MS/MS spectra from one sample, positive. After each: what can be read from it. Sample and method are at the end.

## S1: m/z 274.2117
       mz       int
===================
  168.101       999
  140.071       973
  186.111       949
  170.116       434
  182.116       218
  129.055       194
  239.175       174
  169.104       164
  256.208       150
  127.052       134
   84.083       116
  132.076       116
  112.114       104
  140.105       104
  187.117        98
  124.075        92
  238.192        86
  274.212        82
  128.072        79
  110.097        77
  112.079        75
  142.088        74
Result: Mass differences fit H2O + NH3 to 239.175. Low-mass fragments fit 124.075 C7H10NO+, 110.097 C7H12N+. RT 16 s.

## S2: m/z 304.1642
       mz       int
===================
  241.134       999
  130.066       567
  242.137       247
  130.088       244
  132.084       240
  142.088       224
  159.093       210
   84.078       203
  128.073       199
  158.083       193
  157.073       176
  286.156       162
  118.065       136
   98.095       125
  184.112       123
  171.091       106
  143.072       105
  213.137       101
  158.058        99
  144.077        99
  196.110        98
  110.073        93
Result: Best ion formula, uncertain: C16H22N3O3+. A better scan would help confirm this. RT 39 s.
Assigned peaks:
- 118.065 C8H8N+
- 130.066 C9H8N+
- 143.072 C10H9N+•
- 144.077 C5H10N3O2+
- 171.091 C11H11N2+
- 184.112 C13H14N+
- 241.134 C15H17N2O+ (loss of CH5NO2)
- 286.156 C16H20N3O2+ (loss of H2O)
Chance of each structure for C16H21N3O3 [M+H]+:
- tryptophylvaline, CC(C)C(NC(=O)C(N)Cc1c[nH]c2ccccc12)C(=O)O 0.11
- CC(C)(C)OC(=O)NC(Cc1c[nH]c2ccccc12)C(N)=O 0.05
- 2-(2-aminopentanoylamino)-3-(1H-indol-3-yl)propanoic acid, CCCC(N)C(=O)NC(Cc1c[nH]c2ccccc12)C(=O)O 0.03
- something else 0.81

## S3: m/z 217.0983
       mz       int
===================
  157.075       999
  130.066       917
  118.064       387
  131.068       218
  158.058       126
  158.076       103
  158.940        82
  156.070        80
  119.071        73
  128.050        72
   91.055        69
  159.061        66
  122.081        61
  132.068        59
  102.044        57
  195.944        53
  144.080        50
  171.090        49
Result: Low-mass fragments fit 157.075 C10H9N2+, 122.081 C4H12NO3+. RT 184 s.

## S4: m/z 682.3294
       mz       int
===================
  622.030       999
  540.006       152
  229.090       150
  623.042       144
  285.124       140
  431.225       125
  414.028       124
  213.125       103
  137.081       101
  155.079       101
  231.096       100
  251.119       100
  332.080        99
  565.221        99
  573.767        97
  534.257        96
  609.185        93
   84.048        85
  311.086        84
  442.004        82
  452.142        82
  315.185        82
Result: Low-mass fragments fit 137.081 C5H13O4+. RT 201 s.

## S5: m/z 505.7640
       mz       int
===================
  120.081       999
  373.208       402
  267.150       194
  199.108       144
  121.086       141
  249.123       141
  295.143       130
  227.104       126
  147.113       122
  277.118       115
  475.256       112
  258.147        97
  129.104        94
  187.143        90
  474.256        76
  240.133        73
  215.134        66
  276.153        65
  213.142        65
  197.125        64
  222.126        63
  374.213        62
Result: Low-mass fragments fit 147.113 C6H15N2O2+, 120.081 C8H10N+. Often a marker: 120.081 (phenylalanine immonium); isomers are possible. RT 202 s.

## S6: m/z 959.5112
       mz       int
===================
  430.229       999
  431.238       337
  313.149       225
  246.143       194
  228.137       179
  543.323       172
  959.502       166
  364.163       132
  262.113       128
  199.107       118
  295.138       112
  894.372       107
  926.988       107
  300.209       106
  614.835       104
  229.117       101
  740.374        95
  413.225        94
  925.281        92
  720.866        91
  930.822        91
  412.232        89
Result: No annotation. RT 223 s.

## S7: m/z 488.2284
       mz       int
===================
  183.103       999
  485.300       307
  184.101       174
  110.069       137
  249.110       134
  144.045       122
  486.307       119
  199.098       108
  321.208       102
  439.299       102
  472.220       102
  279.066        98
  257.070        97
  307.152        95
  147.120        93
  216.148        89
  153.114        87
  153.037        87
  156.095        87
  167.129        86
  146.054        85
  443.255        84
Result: Low-mass fragments fit 167.129 C8H15N4+. RT 227 s.

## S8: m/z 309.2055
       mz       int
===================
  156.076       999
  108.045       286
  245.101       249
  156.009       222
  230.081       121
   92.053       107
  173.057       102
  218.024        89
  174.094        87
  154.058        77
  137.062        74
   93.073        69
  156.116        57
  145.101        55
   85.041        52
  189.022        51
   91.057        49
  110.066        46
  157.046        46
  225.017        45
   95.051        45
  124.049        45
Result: Low-mass fragments fit 145.101 C11H13+. RT 228 s.

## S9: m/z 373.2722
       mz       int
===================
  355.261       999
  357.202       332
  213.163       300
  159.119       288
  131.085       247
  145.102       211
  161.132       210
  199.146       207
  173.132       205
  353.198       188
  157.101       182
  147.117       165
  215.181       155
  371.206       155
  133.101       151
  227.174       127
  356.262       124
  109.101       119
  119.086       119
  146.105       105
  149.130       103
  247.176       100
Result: Best ion formula, uncertain: C24H37O3+. RT 280 s.

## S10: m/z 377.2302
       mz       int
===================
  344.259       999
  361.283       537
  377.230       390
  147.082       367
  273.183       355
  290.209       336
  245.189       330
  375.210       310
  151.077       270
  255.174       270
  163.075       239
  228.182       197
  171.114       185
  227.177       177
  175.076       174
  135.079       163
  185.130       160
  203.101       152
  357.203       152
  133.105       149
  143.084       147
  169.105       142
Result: Mass differences fit C5H8O4 to 245.189. RT 288 s.

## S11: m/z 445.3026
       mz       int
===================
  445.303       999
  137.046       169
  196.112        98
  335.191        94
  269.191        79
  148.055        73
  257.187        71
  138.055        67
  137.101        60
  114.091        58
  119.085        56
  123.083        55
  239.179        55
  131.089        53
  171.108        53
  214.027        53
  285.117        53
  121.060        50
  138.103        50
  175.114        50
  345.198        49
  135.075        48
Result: Low-mass fragments fit 138.055 C7H8NO2+, 119.085 C9H11+, 114.091 C6H12NO+. RT 311 s.

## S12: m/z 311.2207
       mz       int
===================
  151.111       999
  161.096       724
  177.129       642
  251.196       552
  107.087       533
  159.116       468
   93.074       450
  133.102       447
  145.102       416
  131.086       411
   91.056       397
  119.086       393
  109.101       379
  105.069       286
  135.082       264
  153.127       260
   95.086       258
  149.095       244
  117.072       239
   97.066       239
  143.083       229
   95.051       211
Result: Best ion formula, uncertain: C18H31O4+. A better scan would help confirm this. RT 346 s.

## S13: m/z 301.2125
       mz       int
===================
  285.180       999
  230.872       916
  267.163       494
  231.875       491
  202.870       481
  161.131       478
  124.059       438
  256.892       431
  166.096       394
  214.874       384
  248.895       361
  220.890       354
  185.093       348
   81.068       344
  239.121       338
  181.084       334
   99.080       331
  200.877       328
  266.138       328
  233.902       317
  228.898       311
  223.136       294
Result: Ion formula C18H30NaO2+; adduct and structure open. This ion alone may not settle the call. Much of the strong signal is not assigned to this ion. RT 455 s.

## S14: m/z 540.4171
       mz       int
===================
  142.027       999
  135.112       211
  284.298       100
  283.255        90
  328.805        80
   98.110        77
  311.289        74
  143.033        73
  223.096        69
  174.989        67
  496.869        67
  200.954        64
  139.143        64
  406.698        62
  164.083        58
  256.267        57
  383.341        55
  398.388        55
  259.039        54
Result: Tentative formulas, best first: C31H59NO4P+ (39% of fragment height). RT 544 s.

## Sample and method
Species: Mus musculus
Instrument: impact
This injection: extract: methanol-water (1:1); health: healthy; method: C18 RP-UHPLC, Bruker Maxis Impact, positive ESI; material: caecum tissue
Title: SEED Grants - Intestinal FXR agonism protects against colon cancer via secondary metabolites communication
Tags: SEED Grants, Mouse, GNPS, Metabolomics
